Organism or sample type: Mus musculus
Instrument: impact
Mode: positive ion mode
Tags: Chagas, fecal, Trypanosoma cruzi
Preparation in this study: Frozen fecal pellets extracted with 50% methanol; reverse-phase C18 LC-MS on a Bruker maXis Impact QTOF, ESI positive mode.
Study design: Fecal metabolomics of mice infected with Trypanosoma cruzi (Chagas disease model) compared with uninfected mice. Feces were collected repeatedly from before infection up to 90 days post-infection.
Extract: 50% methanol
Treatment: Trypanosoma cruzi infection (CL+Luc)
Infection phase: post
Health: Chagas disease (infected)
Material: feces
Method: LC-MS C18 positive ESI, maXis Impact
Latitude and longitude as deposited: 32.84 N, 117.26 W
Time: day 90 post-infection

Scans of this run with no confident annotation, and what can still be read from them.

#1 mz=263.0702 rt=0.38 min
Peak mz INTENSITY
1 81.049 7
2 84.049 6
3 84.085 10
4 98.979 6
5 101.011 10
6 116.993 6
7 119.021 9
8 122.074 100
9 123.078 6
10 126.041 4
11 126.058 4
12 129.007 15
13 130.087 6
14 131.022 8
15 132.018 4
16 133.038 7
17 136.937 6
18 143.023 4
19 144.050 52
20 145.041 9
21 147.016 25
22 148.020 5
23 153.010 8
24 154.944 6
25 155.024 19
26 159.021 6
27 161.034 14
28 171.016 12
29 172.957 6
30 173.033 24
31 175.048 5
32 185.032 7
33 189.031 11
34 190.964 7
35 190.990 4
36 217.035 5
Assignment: Tentative formulas, best first: C9H15N2O5S+ (score 0.15, explains 85%).

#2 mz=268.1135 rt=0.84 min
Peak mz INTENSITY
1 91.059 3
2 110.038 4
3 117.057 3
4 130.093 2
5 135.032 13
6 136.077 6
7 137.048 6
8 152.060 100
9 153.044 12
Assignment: Tentative formulas, best first: C12H18N3O2S+ (score 0.12, explains 83%).

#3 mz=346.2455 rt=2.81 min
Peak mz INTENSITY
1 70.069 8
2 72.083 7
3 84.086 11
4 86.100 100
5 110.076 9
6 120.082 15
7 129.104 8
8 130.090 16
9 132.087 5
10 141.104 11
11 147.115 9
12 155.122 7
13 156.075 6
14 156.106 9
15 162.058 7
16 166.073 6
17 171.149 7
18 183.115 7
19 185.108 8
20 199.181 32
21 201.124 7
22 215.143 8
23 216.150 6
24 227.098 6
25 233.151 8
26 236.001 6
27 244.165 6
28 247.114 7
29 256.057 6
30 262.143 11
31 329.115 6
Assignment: Small ions: 141.104 C7H13N2O+, 129.104 C6H13N2O+, 120.082 C8H10N+.

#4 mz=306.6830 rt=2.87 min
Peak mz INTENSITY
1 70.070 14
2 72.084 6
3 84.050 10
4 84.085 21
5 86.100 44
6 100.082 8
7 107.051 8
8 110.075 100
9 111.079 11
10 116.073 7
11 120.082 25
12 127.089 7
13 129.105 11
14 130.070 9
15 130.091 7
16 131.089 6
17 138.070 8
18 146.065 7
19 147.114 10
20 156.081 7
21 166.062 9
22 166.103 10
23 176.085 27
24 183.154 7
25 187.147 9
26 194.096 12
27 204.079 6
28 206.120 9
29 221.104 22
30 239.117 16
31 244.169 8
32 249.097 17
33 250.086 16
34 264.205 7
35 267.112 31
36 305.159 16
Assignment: Unassigned.

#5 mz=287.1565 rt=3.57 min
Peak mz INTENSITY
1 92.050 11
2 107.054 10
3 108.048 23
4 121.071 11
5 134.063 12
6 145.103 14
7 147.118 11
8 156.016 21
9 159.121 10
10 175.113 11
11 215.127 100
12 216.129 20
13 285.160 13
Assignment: Small ions: 147.118 C11H15+, 145.103 C11H13+, 92.050 C6H6N+.

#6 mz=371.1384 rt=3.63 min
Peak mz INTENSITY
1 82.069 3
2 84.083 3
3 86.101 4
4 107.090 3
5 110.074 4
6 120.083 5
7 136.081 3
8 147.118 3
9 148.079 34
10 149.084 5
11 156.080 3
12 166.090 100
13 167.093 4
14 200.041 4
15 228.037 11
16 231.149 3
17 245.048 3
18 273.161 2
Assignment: Composition C18H24KN2O4+; not identified further. Another ion of the same compound would help confirm this. Much of the strong signal is not assigned to this ion.

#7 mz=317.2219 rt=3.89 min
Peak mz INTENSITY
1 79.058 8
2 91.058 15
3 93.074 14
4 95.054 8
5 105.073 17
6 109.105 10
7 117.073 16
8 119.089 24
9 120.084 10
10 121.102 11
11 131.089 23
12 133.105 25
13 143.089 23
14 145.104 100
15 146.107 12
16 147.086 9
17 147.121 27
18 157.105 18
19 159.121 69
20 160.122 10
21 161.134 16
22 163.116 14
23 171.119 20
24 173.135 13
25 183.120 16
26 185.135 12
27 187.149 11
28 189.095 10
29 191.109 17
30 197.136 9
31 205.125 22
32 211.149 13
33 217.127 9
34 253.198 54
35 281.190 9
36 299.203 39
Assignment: Small ions: 171.119 C13H15+, 161.134 C12H17+, 121.102 C9H13+.

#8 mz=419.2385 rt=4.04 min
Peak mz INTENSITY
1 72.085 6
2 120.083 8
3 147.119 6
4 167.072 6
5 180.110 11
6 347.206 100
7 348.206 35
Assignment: Small ions: 147.119 C11H15+, 120.083 C8H10N+.

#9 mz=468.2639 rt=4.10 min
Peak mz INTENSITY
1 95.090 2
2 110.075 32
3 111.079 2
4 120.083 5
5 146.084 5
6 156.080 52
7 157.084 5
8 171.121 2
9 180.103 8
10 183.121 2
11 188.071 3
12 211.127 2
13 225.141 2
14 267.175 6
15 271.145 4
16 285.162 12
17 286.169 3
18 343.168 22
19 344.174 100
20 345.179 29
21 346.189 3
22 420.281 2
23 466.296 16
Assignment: Unknown.

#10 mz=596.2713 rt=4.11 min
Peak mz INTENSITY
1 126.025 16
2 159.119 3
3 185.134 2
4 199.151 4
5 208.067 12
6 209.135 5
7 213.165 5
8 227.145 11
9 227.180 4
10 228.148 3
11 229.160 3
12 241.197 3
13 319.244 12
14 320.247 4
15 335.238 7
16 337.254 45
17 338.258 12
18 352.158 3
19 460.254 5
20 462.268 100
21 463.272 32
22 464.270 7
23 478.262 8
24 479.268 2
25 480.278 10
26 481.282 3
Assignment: Tentative formulas, best first: C33H42NO7S+ (score 0.12, explains 94%).

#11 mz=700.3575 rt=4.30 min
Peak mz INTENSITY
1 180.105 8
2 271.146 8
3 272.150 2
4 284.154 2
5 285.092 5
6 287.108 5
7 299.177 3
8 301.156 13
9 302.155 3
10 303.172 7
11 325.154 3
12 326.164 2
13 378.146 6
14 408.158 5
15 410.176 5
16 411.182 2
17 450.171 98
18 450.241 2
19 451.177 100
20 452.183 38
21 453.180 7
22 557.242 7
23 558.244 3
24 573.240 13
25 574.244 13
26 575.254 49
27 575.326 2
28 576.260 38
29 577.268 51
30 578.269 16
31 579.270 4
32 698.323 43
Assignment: Unassigned.

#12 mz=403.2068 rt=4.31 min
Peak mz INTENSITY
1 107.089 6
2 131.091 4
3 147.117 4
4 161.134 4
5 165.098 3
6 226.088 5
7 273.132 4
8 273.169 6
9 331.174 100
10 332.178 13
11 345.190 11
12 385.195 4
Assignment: Tentative composition C21H32NaO6+. Another ion of the same compound would help confirm this. Much of the strong signal is not assigned to this ion.

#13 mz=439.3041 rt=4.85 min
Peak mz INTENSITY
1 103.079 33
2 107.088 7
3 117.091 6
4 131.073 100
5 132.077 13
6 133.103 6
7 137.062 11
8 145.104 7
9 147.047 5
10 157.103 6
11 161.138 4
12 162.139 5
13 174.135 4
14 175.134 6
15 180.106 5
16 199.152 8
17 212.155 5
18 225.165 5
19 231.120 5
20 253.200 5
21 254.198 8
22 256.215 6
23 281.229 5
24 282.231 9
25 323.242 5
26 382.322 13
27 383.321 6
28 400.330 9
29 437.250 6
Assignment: Small ions: 157.103 C12H13+, 133.103 C10H13+, 107.088 C8H11+.

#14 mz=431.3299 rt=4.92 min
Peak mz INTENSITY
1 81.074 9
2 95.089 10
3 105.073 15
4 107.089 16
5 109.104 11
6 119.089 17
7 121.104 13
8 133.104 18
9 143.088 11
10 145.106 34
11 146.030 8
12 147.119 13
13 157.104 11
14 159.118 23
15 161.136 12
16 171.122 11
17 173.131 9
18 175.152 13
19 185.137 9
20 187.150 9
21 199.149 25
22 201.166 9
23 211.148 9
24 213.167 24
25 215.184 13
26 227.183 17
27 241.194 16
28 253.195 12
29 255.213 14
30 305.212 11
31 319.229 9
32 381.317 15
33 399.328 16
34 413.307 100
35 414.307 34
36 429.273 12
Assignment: Small ions: 159.118 C12H15+, 147.119 C11H15+.

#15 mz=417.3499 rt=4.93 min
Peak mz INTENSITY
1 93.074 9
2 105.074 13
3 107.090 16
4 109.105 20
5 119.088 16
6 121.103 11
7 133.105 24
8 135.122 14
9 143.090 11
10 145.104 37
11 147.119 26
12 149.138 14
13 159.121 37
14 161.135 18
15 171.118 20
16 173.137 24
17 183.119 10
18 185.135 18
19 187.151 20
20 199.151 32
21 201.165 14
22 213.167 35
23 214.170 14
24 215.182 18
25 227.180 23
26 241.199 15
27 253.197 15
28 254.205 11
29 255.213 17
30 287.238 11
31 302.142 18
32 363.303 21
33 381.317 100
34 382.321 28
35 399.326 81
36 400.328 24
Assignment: Small ions: 171.118 C13H15+, 121.103 C9H13+.

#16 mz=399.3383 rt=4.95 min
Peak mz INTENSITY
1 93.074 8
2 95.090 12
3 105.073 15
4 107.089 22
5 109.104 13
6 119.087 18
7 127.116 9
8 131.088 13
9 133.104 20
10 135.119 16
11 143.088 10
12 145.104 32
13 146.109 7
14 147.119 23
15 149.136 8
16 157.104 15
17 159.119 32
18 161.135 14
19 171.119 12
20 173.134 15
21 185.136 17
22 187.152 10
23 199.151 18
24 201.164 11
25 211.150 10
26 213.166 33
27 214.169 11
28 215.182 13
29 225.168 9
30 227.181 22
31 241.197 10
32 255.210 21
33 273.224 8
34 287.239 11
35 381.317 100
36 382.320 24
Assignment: Small ions: 173.134 C13H17+, 147.119 C11H15+, 135.119 C10H15+, 119.087 C9H11+.
